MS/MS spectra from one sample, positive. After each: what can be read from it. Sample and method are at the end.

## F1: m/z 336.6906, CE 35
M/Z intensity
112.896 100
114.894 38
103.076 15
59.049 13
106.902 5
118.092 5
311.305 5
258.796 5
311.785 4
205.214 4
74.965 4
Reads as inorganic or metal-containing ion. Retention 267 s.

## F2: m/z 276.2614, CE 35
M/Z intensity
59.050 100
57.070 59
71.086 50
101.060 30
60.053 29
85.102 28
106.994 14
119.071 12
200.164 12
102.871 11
C16H35O3+; most likely C16H34O3 as [M+H]+. No structure assigned. The selected precursor is its M+1 isotope peak. Retention 264 s.

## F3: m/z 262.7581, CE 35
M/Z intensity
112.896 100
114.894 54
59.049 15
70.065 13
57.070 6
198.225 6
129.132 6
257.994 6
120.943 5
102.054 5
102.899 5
No annotation. The spectrum may be mixed. Retention 264 s.

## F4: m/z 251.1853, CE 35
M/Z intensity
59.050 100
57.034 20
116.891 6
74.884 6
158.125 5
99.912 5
[M+H]+ of C12H26O5; best candidate, uncertain: Tetrapropylene glycol, CC(O)COC(C)COC(C)COC(C)CO. Likely class: Organooxygen compounds. Retention 265 s.
Peak assignments: m/z 59.050 C3H7O+; m/z 57.034 C3H5O+
Candidates for C12H26O5 [M+H]+, with the chance of each: Tetrapropylene glycol, CC(O)COC(C)COC(C)COC(C)CO 0.65; CC(O)COC(C)COCC(C)OCC(C)O 0.06; not listed 0.29

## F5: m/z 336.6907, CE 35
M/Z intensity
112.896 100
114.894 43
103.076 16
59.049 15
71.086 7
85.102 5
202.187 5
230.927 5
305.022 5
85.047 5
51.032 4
Reads as inorganic or metal-containing ion. Retention 261 s.

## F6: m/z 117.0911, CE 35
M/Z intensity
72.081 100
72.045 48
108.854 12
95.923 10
Ion formula C6H13O2+; adduct and structure open. Possibly formed in the source. Much of the strong signal is not assigned to this ion. Retention 261 s.

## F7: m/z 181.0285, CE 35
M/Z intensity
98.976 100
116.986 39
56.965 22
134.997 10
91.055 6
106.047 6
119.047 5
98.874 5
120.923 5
Reads as inorganic or metal-containing ion. Retention 269 s.

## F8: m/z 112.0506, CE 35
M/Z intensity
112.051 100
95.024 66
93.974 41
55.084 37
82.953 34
C4H6N3O+; most likely C4H5N3O as [M+H]+. No structure assigned. Retention 267 s.

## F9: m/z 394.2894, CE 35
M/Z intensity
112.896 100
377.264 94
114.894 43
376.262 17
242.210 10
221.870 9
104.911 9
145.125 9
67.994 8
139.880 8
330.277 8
Best ion formula, uncertain: C21H37N4O3+. The selected precursor is its M+1 isotope peak. Retention 266 s.

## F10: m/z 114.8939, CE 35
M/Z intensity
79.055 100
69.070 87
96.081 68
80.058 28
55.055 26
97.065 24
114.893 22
Unassigned. Retention 262 s.

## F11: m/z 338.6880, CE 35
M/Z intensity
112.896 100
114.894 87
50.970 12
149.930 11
Reads as inorganic or metal-containing ion. A better scan would help confirm this. Retention 262 s.

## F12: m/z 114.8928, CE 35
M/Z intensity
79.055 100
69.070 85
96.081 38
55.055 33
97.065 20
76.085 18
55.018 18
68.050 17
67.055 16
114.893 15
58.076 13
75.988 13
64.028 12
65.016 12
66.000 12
No confident match or formula. Retention 265 s.

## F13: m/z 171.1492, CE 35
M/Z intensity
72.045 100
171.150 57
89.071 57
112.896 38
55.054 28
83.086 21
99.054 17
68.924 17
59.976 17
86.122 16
[M+H]+ of C9H18N2O; best candidate, uncertain: 3-Cyclohexyl-1,1-dimethylurea, CN(C)C(=O)NC1CCCCC1. Retention 264 s.
Peak assignments: m/z 171.150 C9H19N2O+ precursor; m/z 89.071 C3H9N2O+; m/z 83.086 C6H11+; m/z 72.045 C3H6NO+; m/z 55.054 C4H7+
Candidates for C9H18N2O [M+H]+, with the chance of each: 3-Cyclohexyl-1,1-dimethylurea, CN(C)C(=O)NC1CCCCC1 0.58; N,N,4,4,6-pentamethyl-5,6-dihydro-1,3-oxazin-2-amine, CC1CC(C)(C)N=C(N(C)C)O1 0.05; not listed 0.37

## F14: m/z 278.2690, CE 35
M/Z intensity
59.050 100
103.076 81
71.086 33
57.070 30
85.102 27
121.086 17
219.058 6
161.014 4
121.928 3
[M+NH4]+ of C15H32O3; a weak lead is 1-[2-(2-methoxyethoxy)ethoxy]decane, CCCCCCCCCCOCCOCCOC or something close to it. Likely class: Organooxygen compounds. Retention 269 s.
Peak assignments: m/z 121.086 C5H13O3+; m/z 103.076 C5H11O2+; m/z 85.102 C6H13+; m/z 71.086 C5H11+; m/z 59.050 C3H7O+; m/z 57.070 C4H9+
Candidates for C15H32O3 [M+NH4]+, with the chance of each: 1-[2-(2-methoxyethoxy)ethoxy]decane, CCCCCCCCCCOCCOCCOC 0.52; 2-(1-decoxypropan-2-yloxy)ethanol, CCCCCCCCCCOCC(C)OCCO 0.04; not listed 0.44

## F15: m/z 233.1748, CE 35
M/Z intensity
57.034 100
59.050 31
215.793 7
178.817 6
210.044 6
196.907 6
Best ion formula, uncertain: C12H25O4+. Retention 263 s.
Peak assignments: m/z 59.050 C3H7O+; m/z 57.034 C3H5O+

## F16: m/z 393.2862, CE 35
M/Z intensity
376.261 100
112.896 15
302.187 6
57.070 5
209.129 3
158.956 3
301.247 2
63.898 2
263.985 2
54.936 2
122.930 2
[M+NH4]+ of C21H33N3O3; best candidate, uncertain: CC(C)(C)C(=O)Nc1cc(NC(=O)C(C)(C)C)cc(NC(=O)C(C)(C)C)c1. Likely class: Benzene and substituted derivatives. A better scan would help confirm this. Retention 269 s.
Peak assignments: m/z 376.261 C21H34N3O3+; m/z 57.070 C4H9+
Candidates for C21H33N3O3 [M+NH4]+, with the chance of each: CC(C)(C)C(=O)Nc1cc(NC(=O)C(C)(C)C)cc(NC(=O)C(C)(C)C)c1 0.55; not listed 0.45

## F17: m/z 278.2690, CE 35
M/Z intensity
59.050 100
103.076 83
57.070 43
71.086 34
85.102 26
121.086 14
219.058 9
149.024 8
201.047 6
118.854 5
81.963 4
[M+NH4]+ of C15H32O3; a weak lead is 1-[2-(2-methoxyethoxy)ethoxy]decane, CCCCCCCCCCOCCOCCOC or something close to it. Likely class: Organooxygen compounds. Retention 263 s.
Peak assignments: m/z 121.086 C5H13O3+; m/z 103.076 C5H11O2+; m/z 85.102 C6H13+; m/z 71.086 C5H11+; m/z 59.050 C3H7O+; m/z 57.070 C4H9+
Candidates for C15H32O3 [M+NH4]+, with the chance of each: 1-[2-(2-methoxyethoxy)ethoxy]decane, CCCCCCCCCCOCCOCCOC 0.52; 2-(1-decoxypropan-2-yloxy)ethanol, CCCCCCCCCCOCC(C)OCCO 0.04; not listed 0.44

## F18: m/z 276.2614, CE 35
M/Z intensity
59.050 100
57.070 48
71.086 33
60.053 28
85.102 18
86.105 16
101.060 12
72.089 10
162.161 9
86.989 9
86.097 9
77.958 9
C16H35O3+; most likely C16H34O3 as [M+H]+. No structure assigned. The selected precursor is its M+1 isotope peak. Retention 269 s.

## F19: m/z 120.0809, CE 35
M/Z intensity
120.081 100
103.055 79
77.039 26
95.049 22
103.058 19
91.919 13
Losses from the precursor: NH3 to 103.055. Retention 265 s.

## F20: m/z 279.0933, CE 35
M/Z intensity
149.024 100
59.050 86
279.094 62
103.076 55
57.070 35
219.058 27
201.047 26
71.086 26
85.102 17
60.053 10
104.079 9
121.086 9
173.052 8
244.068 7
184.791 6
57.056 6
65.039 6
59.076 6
Best ion formula, uncertain: C18H16OP+. The spectrum may be mixed. Retention 261 s.

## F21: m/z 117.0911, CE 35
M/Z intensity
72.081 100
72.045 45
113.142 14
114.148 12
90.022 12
C6H13O2+; most likely C6H12O2 as [M+H]+. No structure assigned. Much of the strong signal is not assigned to this ion. Retention 267 s.

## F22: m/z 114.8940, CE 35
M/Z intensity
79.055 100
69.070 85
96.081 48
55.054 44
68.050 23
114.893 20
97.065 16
Unknown. Retention 267 s.

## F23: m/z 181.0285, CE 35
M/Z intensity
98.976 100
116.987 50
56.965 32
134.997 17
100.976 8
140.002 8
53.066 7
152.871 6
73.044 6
Reads as inorganic or metal-containing ion. Retention 264 s.

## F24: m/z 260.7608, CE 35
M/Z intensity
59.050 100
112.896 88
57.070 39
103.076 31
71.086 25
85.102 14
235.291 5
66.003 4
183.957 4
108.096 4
Unknown. The spectrum may be mixed. Retention 267 s.

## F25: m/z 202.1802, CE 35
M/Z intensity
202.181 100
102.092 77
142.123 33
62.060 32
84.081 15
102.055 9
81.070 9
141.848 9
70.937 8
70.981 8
[M+H]+ of C11H23NO2; best candidate, uncertain: 4-Hydroxy-1-(2-hydroxyethyl)-2,2,6,6-tetramethylpiperidine, CC1(C)CC(O)CC(C)(C)N1CCO. Retention 265 s.
Peak assignments: m/z 202.181 C11H24NO2+ precursor; m/z 142.123 C8H16NO+; m/z 102.092 C5H12NO+; m/z 102.055 C4H8NO2+; m/z 84.081 C5H10N+; m/z 81.070 C6H9+; m/z 62.060 C2H8NO+
Candidates for C11H23NO2 [M+H]+, with the chance of each: 4-Hydroxy-1-(2-hydroxyethyl)-2,2,6,6-tetramethylpiperidine, CC1(C)CC(O)CC(C)(C)N1CCO 0.50; not listed 0.50

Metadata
Species: Vibrio cholerae
Acquired on: Thermo Fusion Orbitrap
This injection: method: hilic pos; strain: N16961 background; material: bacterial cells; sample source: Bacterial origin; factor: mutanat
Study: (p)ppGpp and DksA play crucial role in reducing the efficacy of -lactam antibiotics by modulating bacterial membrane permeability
